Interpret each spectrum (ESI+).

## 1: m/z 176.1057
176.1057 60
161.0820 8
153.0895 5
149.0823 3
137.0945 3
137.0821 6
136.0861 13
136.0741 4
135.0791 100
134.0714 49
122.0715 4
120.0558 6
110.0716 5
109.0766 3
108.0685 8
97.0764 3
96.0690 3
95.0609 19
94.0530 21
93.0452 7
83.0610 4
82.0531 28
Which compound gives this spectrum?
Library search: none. No formula scored well. Small ions: 137.0821 C6H9N4+, 134.0714 C7H8N3+. Observed at 7.2 min.

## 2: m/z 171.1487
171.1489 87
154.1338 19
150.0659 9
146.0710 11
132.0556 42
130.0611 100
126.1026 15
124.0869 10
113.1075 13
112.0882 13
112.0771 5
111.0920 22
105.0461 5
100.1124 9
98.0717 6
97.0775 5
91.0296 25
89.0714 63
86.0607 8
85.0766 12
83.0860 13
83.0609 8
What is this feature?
Tentative composition C9H19N2O+. The call may need more than this one scan. Observed at 7.2 min.

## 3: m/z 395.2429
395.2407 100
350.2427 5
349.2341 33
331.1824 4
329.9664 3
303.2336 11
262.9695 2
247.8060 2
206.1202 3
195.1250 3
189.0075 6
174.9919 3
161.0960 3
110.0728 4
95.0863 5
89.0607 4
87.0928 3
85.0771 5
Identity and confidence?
Tentative composition C22H35O6+. Observed at 7.2 min.

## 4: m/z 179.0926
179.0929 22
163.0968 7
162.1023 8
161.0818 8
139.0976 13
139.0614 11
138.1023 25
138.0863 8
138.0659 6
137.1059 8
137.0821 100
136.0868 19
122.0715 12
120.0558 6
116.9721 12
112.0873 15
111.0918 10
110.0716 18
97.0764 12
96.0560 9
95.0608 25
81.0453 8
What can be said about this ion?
Likely formula C8H10N4O ([M+H]+, ion C8H11N4O+). Observed at 7.3 min.
Peaks: 81.0453 C4H5N2+ loss of C4H6N2O; 95.0608 C5H7N2+ loss of C3H4N2O; 96.0560 C4H6N3+ loss of C4H5NO; 97.0764 C5H9N2+ loss of C3H2N2O; 110.0716 C5H8N3+ loss of C3H3NO; 111.0918 C6H11N2+ loss of C2N2O; 112.0873 C5H10N3+ loss of C3HNO; 120.0558 C6H6N3+ loss of C2H5NO; 122.0715 C6H8N3+ loss of C2H3NO; 136.0868 C7H10N3+ loss of HNCO; 137.0821 C6H9N4+ loss of C2H2O; 138.0659 C6H8N3O+ loss of C2H3N; 139.0614 C5H7N4O+ loss of C3H4; 161.0818 C8H9N4+ loss of H2O; 179.0929 C8H11N4O+ precursor

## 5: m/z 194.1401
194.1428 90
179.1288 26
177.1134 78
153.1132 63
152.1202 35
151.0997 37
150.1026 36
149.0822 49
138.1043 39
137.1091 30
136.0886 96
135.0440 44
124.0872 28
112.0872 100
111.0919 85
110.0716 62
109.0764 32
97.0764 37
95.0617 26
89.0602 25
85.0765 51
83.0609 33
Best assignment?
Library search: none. No formula scored well. Precursor loses NH3 to 177.1134, C2H7N to 149.0822. Small ions: 153.1132 C7H13N4+, 150.1026 C8H12N3+, 149.0822 C7H9N4+, 111.0919 C6H11N2+, 109.0764 C6H9N2+, 97.0764 C5H9N2+, 89.0602 C4H9O2+, 85.0765 C4H9N2+, 83.0609 C4H7N2+. Observed at 7.3 min.

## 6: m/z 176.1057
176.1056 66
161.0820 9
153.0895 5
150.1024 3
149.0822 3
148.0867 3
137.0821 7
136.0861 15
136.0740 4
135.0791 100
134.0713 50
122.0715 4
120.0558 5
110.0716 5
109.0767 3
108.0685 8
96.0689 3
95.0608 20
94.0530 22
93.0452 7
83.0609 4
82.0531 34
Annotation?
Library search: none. No formula scored well. Small ions: 161.0820 C8H9N4+, 137.0821 C6H9N4+, 134.0713 C7H8N3+. Observed at 7.3 min.

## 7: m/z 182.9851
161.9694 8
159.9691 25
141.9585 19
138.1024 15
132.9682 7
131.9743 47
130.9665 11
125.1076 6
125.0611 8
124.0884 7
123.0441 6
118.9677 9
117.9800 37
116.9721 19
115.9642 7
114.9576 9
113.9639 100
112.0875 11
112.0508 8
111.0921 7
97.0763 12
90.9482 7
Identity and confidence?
Likely inorganic or metal-containing ion. Observed at 7.3 min.

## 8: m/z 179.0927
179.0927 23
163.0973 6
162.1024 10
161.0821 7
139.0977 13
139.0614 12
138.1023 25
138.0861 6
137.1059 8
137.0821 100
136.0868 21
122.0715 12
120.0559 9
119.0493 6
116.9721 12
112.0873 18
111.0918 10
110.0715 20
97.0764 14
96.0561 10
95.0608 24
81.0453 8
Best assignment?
Likely formula C8H10N4O ([M+H]+, ion C8H11N4O+). Observed at 7.4 min.
Peaks: 81.0453 C4H5N2+ loss of C4H6N2O; 95.0608 C5H7N2+ loss of C3H4N2O; 96.0561 C4H6N3+ loss of C4H5NO; 97.0764 C5H9N2+ loss of C3H2N2O; 110.0715 C5H8N3+ loss of C3H3NO; 111.0918 C6H11N2+ loss of C2N2O; 112.0873 C5H10N3+ loss of C3HNO; 120.0559 C6H6N3+ loss of C2H5NO; 122.0715 C6H8N3+ loss of C2H3NO; 136.0868 C7H10N3+ loss of HNCO; 137.0821 C6H9N4+ loss of C2H2O; 139.0614 C5H7N4O+ loss of C3H4; 161.0821 C8H9N4+ loss of H2O; 179.0927 C8H11N4O+ precursor

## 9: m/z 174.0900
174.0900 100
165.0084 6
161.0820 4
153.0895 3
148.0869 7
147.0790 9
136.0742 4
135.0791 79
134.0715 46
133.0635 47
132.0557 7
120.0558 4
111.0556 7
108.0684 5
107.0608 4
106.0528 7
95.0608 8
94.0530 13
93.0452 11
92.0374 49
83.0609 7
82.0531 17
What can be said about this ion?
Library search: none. No formula scored well. Precursor loses HCN to 147.0790. Small ions: 132.0557 C7H6N3+, 107.0608 C6H7N2+, 95.0608 C5H7N2+. Observed at 7.4 min.

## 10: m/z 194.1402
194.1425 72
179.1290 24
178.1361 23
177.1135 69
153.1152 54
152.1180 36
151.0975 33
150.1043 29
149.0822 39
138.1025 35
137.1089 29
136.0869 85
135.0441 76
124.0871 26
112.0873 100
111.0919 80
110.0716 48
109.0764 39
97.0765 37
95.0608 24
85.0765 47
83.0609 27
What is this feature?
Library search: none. Formula candidates: C9H16N5+, score 0.88. The first would be C9H15N5 as [M+H]+. Under C9H16N5+: assigned ions: 152.1180 C8H14N3+, 151.0975 C7H11N4+, 149.0822 C7H9N4+, 138.1025 C7H12N3+, 136.0869 C7H10N3+, 124.0871 C6H10N3+, 112.0873 C5H10N3+, 111.0919 C6H11N2+, 110.0716 C5H8N3+, 109.0764 C6H9N2+, 97.0765 C5H9N2+, 95.0608 C5H7N2+, 85.0765 C4H9N2+, 83.0609 C4H7N2+. Precursor loses NH3 to 177.1135, C2H7N to 149.0822. Observed at 7.4 min.

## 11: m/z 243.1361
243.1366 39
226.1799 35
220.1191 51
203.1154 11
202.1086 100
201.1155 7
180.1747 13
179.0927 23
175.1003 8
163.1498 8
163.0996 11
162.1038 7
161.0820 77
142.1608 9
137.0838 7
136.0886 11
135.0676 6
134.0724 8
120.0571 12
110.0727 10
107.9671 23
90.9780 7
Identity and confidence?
Composition C12H15N6+; not identified further. This ion alone may not settle the call. Observed at 7.4 min.

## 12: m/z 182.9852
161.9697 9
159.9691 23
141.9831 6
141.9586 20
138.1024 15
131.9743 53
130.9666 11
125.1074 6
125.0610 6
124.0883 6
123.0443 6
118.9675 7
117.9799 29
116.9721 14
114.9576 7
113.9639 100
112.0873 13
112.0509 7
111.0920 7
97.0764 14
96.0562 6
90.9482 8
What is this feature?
Likely inorganic or metal-containing ion. Observed at 7.4 min.

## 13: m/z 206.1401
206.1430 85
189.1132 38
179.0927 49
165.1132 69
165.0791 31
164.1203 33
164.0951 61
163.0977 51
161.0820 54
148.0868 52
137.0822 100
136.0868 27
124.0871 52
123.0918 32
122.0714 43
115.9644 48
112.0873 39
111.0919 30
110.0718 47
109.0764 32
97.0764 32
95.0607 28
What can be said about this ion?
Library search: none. No formula scored well. Precursor loses NH3 to 189.1132, C2H7N to 161.0820. Small ions: 163.0977 C8H11N4+, 148.0868 C8H10N3+, 137.0822 C6H9N4+, 136.0868 C7H10N3+, 124.0871 C6H10N3+, 111.0919 C6H11N2+, 109.0764 C6H9N2+, 97.0764 C5H9N2+, 95.0607 C5H7N2+. Observed at 7.4 min.

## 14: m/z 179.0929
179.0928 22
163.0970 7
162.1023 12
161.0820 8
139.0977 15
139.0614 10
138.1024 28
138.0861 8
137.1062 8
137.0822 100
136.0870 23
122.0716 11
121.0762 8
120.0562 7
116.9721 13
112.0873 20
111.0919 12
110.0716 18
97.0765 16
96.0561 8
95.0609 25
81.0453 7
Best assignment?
Likely formula C8H10N4O ([M+H]+, ion C8H11N4O+). Observed at 7.5 min.
Peaks: 81.0453 C4H5N2+ loss of C4H6N2O; 95.0609 C5H7N2+ loss of C3H4N2O; 96.0561 C4H6N3+ loss of C4H5NO; 97.0765 C5H9N2+ loss of C3H2N2O; 110.0716 C5H8N3+ loss of C3H3NO; 111.0919 C6H11N2+ loss of C2N2O; 112.0873 C5H10N3+ loss of C3HNO; 120.0562 C6H6N3+ loss of C2H5NO; 121.0762 C7H9N2+ loss of CH2N2O; 122.0716 C6H8N3+ loss of C2H3NO; 136.0870 C7H10N3+ loss of HNCO; 137.0822 C6H9N4+ loss of C2H2O; 139.0614 C5H7N4O+ loss of C3H4; 161.0820 C8H9N4+ loss of H2O; 179.0928 C8H11N4O+ precursor

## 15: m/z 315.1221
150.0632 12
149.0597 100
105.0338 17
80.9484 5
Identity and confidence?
Tentatively Diethylene glycol dibenzoate, O=C(OCCOCCOC(=O)c1ccccc1)c1ccccc1 (C18H18O5, [M+H]+). Observed at 7.5 min.
Ranked candidates for C18H18O5 [M+H]+: 0.57 Diethylene glycol dibenzoate, O=C(OCCOCCOC(=O)c1ccccc1)c1ccccc1; 0.43 not listed
Peaks: 105.0338 C7H5O+; 149.0597 C9H9O2+ loss of C9H10O3

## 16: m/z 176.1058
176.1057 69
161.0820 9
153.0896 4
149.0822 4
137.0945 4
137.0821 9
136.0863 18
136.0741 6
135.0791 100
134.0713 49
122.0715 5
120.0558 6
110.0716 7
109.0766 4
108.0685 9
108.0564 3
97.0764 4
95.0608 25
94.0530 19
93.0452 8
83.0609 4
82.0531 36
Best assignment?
Tentative composition C11H14NO+. The call may need more than this one scan. Observed at 7.5 min.

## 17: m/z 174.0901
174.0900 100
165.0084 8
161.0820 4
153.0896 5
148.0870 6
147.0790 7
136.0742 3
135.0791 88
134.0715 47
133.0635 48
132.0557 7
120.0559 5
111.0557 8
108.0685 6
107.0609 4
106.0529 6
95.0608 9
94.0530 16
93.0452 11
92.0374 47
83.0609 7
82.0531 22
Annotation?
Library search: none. No formula scored well. Small ions: 132.0557 C7H6N3+. Observed at 7.5 min.

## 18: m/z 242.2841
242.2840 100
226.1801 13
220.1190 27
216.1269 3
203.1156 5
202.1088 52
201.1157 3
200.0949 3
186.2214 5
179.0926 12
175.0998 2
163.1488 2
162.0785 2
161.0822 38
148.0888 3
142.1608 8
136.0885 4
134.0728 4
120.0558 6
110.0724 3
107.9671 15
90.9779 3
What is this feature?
Tentative composition C16H36N+. Some main peaks are unassigned, so the spectrum may be mixed. Observed at 7.5 min.

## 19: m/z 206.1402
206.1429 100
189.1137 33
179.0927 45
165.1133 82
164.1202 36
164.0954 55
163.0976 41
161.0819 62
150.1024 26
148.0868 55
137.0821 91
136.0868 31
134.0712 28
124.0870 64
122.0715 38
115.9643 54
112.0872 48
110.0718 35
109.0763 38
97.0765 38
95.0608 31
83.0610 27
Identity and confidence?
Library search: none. Formula candidates: C10H16N5+, score 0.87. Under C10H16N5+: peaks explained: 189.1137 C10H13N4+, 165.1133 C8H13N4+, 163.0976 C8H11N4+, 161.0819 C8H9N4+, 150.1024 C8H12N3+, 148.0868 C8H10N3+, 137.0821 C6H9N4+, 136.0868 C7H10N3+, 134.0712 C7H8N3+, 124.0870 C6H10N3+, 122.0715 C6H8N3+, 112.0872 C5H10N3+, 110.0718 C5H8N3+, 109.0763 C6H9N2+, 97.0765 C5H9N2+, 95.0608 C5H7N2+, 83.0610 C4H7N2+. Precursor loses NH3 to 189.1137, C2H7N to 161.0819. Observed at 7.5 min.

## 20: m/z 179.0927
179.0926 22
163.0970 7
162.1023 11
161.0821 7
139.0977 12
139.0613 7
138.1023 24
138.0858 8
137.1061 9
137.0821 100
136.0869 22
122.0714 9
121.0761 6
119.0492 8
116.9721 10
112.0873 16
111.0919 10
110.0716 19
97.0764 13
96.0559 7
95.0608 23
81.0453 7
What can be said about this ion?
Likely formula C8H10N4O ([M+H]+, ion C8H11N4O+). Observed at 7.6 min.
Peaks: 81.0453 C4H5N2+ loss of C4H6N2O; 95.0608 C5H7N2+ loss of C3H4N2O; 96.0559 C4H6N3+ loss of C4H5NO; 97.0764 C5H9N2+ loss of C3H2N2O; 110.0716 C5H8N3+ loss of C3H3NO; 111.0919 C6H11N2+ loss of C2N2O; 112.0873 C5H10N3+ loss of C3HNO; 121.0761 C7H9N2+ loss of CH2N2O; 122.0714 C6H8N3+ loss of C2H3NO; 136.0869 C7H10N3+ loss of HNCO; 137.0821 C6H9N4+ loss of C2H2O; 139.0613 C5H7N4O+ loss of C3H4; 161.0821 C8H9N4+ loss of H2O; 179.0926 C8H11N4O+ precursor

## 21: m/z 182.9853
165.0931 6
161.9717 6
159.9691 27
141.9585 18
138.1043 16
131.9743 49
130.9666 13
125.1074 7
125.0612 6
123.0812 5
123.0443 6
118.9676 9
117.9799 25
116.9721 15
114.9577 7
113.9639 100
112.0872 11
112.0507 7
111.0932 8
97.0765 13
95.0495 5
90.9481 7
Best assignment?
Likely inorganic or metal-containing ion. Observed at 7.6 min.

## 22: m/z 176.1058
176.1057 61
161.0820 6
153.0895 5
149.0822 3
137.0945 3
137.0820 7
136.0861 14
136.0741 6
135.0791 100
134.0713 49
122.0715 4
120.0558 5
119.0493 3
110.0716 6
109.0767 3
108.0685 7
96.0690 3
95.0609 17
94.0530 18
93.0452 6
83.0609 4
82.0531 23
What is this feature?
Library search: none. No formula scored well. Small ions: 161.0820 C8H9N4+, 137.0820 C6H9N4+, 134.0713 C7H8N3+. Observed at 7.6 min.

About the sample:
Source given for the study: drinking fountain
Mass spectrometer: Q Exactive
Preparation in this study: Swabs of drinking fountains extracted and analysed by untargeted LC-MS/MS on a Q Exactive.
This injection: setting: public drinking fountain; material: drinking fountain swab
Dataset: Wide MS Course Human Habitat Group 5
Keywords: Metabolomics, Meta-metabolimcs
Accession: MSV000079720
